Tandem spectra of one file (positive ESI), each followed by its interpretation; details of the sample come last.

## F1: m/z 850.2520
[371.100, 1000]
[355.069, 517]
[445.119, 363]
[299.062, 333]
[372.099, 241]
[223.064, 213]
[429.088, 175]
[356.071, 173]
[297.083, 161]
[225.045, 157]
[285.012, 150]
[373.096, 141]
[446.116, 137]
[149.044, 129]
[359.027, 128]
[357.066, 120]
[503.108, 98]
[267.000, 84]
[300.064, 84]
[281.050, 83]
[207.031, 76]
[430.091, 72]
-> Reads as siloxane background ion. Retention time: 487 s.

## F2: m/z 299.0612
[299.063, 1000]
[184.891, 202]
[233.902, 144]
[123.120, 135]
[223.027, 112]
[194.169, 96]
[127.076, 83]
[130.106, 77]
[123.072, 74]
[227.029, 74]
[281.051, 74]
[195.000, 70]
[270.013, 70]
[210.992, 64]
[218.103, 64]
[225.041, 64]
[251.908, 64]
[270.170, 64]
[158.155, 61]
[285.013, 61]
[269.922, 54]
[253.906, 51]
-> Neutral losses: H2O to 281.051. Retention time: 499 s.

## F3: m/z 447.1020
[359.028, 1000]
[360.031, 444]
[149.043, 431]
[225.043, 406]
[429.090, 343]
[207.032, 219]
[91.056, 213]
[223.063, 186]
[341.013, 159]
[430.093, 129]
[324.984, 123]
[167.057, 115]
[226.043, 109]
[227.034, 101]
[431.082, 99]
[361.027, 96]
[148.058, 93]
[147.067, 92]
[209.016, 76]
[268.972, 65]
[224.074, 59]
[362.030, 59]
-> Reads as siloxane background ion. Retention time: 505 s.

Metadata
Species named by the depositors: Homo sapiens
Instrument: maXis
Sample metadata: extract: SPE, 100% methanol elution; strain: Peptoniphilus lacrimalis DNF00528; material: culture supernatant; medium: tryptic soy broth; method: C18 reverse phase, positive ESI, maXis Impact HD; setting: anaerobic
Title: HMP cultures full set
